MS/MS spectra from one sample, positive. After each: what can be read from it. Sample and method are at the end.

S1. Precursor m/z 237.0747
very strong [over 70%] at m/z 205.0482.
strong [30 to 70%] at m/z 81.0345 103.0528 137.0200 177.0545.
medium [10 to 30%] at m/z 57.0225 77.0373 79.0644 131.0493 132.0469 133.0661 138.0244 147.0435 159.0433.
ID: Losses from the precursor: CH4O to 205.0482, C2H4O2 to 177.0545. The ion is C12H13O5+. A better scan would help confirm this. Confidence 0.96. RT = 9.2 min

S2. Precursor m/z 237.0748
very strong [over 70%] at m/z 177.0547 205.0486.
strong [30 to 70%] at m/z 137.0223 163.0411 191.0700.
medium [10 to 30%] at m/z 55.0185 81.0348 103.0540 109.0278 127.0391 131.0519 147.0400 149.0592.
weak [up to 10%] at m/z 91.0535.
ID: Losses from the precursor: CH4O to 205.0486, CH2O2 to 191.0700, C2H4O2 to 177.0547. C12H13O5+; most likely C12H12O5 as [M+H]+. No structure assigned. Confidence 0.89. RT = 9.2 min

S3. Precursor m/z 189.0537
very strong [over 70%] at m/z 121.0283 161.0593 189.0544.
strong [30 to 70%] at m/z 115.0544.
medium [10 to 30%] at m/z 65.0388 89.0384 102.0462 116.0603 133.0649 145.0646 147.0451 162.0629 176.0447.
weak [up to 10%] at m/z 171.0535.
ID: Losses from the precursor: CO to 161.0593, CO2 to 145.0646, C2H2O3 to 115.0544. Tentatively Plumbagin, CC1=CC(=O)c2c(O)cccc2C1=O or a related isomer (C11H8O3, [M+H]+). Confidence 0.54. RT = 9.0 min.
Structure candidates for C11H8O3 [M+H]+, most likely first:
Plumbagin, CC1=CC(=O)c2c(O)cccc2C1=O 0.33
Isoplumbagin, CC1=CC(=O)c2cccc(O)c2C1=O 0.07
other 0.60

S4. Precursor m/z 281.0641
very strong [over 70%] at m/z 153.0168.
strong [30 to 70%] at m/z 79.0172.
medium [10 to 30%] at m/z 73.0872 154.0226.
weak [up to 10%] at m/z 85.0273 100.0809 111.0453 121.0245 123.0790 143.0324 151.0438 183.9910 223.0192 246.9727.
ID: Best ion formula, uncertain: C13H13O7+. RT = 9.1 min

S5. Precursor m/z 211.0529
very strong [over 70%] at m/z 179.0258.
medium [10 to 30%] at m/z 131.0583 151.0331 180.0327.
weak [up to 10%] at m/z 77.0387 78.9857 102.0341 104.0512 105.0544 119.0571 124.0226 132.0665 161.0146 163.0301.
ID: Losses from the precursor: C2H4O2 to 151.0331. Best ion formula, uncertain: C9H11N2O2S+. RT = 8.7 min

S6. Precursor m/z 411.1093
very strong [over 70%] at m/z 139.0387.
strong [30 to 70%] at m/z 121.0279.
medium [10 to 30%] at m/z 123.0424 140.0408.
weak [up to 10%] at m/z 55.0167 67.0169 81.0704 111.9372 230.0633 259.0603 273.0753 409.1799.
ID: By mass alone: 139.0387 C7H7O3+, 81.0704 C6H9+. RT = 8.6 min

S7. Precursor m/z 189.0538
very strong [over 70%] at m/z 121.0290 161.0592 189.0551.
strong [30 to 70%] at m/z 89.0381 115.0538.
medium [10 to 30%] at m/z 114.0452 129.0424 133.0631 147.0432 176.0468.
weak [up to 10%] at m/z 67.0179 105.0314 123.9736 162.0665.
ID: Losses from the precursor: CO to 161.0592, C2H2O to 147.0432, C2H2O3 to 115.0538. Tentatively Plumbagin, CC1=CC(=O)c2c(O)cccc2C1=O or a related isomer (C11H8O3, [M+H]+). Confidence 0.52. RT = 9.0 min.
Structure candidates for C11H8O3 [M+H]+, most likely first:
Plumbagin, CC1=CC(=O)c2c(O)cccc2C1=O 0.31
Isoplumbagin, CC1=CC(=O)c2cccc(O)c2C1=O 0.07
other 0.62

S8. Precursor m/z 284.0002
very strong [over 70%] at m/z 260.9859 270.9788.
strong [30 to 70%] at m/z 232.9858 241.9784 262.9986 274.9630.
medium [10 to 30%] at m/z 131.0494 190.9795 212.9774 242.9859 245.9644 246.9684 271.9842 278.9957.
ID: Likely inorganic or metal-containing ion. Confidence 0.65. RT = 9.0 min

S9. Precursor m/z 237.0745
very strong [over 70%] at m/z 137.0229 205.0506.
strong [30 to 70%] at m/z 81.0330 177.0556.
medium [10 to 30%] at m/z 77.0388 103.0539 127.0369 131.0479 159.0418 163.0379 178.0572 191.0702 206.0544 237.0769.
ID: Losses from the precursor: CH2O2 to 191.0702. C12H13O5+; most likely C12H12O5 as [M+H]+. No structure assigned. RT = 9.2 min

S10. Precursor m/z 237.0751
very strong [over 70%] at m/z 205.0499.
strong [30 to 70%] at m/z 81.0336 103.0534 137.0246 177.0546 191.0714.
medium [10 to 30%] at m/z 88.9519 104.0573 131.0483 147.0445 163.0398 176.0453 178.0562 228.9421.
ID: Losses from the precursor: CH4O to 205.0499, C2H4O2 to 177.0546. The ion is C12H13O5+. A better scan would help confirm this. Confidence 0.96. RT = 9.2 min

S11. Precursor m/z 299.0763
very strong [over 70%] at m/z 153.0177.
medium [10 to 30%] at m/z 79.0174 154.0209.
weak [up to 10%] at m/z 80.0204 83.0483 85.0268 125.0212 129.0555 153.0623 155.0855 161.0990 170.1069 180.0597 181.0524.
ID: C13H15O8+; most likely C13H14O8 as [M+H]+. No structure assigned. A better scan would help confirm this. Confidence 0.74. RT = 9.3 min

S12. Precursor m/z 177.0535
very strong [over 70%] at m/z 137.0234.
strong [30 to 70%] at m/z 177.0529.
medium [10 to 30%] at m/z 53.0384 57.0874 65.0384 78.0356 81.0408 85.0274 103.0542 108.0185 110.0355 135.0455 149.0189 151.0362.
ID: Losses from the precursor: C2H2O3 to 103.0542. The ion is C10H9O3+. A better scan would help confirm this. Confidence 0.97. RT = 8.8 min

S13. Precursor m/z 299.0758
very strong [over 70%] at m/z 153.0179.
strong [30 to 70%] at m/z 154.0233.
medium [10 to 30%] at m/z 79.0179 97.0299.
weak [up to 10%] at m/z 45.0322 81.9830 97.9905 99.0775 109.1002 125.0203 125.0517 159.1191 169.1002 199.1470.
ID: Losses from the precursor: C6H10O4 to 153.0179. Best ion formula, uncertain: C13H15O8+. Confidence 0.56. RT = 9.4 min

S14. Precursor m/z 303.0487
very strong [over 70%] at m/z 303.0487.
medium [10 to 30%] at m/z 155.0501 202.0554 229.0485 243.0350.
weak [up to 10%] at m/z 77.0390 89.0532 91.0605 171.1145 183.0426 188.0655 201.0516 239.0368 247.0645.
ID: Losses from the precursor: C2H2O3 to 229.0485. By mass alone: 77.0390 C6H5+. RT = 8.4 min

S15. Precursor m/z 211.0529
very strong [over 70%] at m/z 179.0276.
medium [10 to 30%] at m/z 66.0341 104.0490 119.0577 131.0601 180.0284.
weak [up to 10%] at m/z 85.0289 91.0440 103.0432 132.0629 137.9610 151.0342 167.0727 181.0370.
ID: Losses from the precursor: CH4O to 179.0276. C9H11N2O2S+; most likely C9H10N2O2S as [M+H]+. No structure assigned. Confidence 0.83. RT = 8.8 min

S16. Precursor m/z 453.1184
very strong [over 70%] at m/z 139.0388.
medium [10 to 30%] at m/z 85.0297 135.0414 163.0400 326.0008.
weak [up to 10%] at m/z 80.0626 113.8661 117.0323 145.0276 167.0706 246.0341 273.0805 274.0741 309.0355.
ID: Best ion formula, uncertain: C24H21O9+. A better scan would help confirm this. Confidence 0.86. RT = 8.7 min.
Structure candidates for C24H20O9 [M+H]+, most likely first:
Epigallocatechin 3-O-p-coumarate, O=C(C=Cc1ccc(O)cc1)OC1Cc2c(O)cc(O)cc2OC1c1cc(O)c(O)c(O)c1 0.07
CC(=O)Oc1ccccc1C(=O)OC1Cc2c(O)cc(O)cc2OC1c1ccc(O)c(O)c1 0.05
other 0.88

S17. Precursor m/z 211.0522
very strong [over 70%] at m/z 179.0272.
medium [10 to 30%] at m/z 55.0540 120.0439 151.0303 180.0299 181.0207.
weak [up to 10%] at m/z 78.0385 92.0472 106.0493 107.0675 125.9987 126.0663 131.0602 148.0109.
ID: Losses from the precursor: CH4O to 179.0272, C2H4O2 to 151.0303. C9H11N2O2S+; most likely C9H10N2O2S as [M+H]+. No structure assigned. A better scan would help confirm this. Confidence 0.92. RT = 8.8 min

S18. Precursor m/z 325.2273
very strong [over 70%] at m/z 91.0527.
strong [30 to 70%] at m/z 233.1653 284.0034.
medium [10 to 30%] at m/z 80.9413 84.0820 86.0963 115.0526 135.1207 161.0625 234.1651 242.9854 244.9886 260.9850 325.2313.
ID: Best ion formula, uncertain: C21H29N2O+. Much of the strong signal is not assigned to this ion. RT = 9.1 min

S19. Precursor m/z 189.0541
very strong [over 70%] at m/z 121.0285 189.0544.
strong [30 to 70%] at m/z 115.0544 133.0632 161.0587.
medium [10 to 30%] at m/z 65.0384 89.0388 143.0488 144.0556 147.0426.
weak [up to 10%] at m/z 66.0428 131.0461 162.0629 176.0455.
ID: Losses from the precursor: CO to 161.0587, CH2O2 to 143.0488, C2H2O3 to 115.0544. Tentatively Plumbagin, CC1=CC(=O)c2c(O)cccc2C1=O or a related isomer (C11H8O3, [M+H]+). A better scan would help confirm this. Confidence 0.50. RT = 9.0 min.
Structure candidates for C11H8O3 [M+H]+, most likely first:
Plumbagin, CC1=CC(=O)c2c(O)cccc2C1=O 0.30
Isoplumbagin, CC1=CC(=O)c2cccc(O)c2C1=O 0.06
other 0.64

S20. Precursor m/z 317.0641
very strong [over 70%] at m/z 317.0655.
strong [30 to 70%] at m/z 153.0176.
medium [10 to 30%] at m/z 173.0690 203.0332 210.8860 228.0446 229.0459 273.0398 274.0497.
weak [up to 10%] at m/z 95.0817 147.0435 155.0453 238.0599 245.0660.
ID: By mass alone: 155.0453 C6H7N2O3+. RT = 8.7 min

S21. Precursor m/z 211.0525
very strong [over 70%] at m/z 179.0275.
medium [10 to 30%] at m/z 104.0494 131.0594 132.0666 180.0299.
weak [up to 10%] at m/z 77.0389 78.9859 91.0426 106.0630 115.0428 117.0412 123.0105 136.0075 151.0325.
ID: Losses from the precursor: CH4O to 179.0275. C9H11N2O2S+; most likely C9H10N2O2S as [M+H]+. No structure assigned. A better scan would help confirm this. Confidence 0.79. RT = 8.7 min

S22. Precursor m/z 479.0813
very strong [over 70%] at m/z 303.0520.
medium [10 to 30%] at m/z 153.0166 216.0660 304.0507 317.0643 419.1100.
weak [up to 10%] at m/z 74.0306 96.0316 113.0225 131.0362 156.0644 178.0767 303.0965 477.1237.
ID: The ion is C21H19O13+. RT = 8.4 min

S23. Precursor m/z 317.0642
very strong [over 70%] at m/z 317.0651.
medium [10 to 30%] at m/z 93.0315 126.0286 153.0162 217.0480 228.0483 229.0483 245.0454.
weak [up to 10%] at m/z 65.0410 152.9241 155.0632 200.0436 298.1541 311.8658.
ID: The ion is C16H13O7+. RT = 8.8 min

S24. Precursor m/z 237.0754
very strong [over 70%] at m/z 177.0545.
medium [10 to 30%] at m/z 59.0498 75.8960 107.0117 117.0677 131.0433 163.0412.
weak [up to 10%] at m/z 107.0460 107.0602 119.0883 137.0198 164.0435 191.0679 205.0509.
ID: Losses from the precursor: C2H4O2 to 177.0545. Best ion formula, uncertain: C12H13O5+. A better scan would help confirm this. Confidence 0.89. RT = 8.7 min.
Structure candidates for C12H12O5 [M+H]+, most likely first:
O-acetylferulic acid, COc1cc(C=CC(=O)O)ccc1OC(C)=O 0.11
other 0.89

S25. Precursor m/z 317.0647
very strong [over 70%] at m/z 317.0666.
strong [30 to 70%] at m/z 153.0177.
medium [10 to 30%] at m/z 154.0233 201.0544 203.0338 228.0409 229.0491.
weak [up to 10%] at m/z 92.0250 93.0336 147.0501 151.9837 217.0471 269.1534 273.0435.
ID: The ion is C16H13O7+. RT = 8.7 min

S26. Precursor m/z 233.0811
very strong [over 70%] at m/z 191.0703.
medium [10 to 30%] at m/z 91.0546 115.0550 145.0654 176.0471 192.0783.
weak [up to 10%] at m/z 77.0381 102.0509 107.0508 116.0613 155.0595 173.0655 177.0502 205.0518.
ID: Losses from the precursor: C2H2O to 191.0703. C13H13O4+; most likely C13H12O4 as [M+H]+. No structure assigned. A better scan would help confirm this. Confidence 0.86. RT = 9.3 min

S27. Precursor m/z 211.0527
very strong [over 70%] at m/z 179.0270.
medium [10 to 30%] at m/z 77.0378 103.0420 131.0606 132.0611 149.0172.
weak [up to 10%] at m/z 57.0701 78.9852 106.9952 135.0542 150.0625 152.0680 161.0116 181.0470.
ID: Losses from the precursor: CH4O to 179.0270. C9H11N2O2S+; most likely C9H10N2O2S as [M+H]+. No structure assigned. Confidence 0.83. RT = 8.7 min

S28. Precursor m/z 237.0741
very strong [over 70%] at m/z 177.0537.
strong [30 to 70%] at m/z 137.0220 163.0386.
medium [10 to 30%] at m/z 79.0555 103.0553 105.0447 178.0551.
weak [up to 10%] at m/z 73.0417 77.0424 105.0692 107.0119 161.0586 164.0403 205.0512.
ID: Losses from the precursor: C2H4O2 to 177.0537. Best ion formula, uncertain: C12H13O5+. A better scan would help confirm this. Confidence 0.83. RT = 8.7 min

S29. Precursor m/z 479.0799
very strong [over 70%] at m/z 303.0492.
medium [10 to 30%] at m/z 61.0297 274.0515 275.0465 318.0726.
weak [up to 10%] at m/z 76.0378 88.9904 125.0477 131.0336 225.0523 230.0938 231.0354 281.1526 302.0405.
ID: Losses from the precursor: C6H8O6 to 303.0492. Tentatively Quercetin-3-O-glucuronide, O=C(O)C1OC(Oc2c(-c3ccc(O)c(O)c3)oc3cc(O)cc(O)c3c2=O)C(O)C(O)C1O or a related isomer (C21H18O13, [M+H]+). Confidence 0.69. RT = 8.6 min

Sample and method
Instrument: Bruker Daltonics maXis series
Preparation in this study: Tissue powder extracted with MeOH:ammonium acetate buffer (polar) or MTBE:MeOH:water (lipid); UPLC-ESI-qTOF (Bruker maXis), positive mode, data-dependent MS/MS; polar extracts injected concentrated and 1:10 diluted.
Run type: pooled QC
Method: concentrated injection, positive mode
Dataset: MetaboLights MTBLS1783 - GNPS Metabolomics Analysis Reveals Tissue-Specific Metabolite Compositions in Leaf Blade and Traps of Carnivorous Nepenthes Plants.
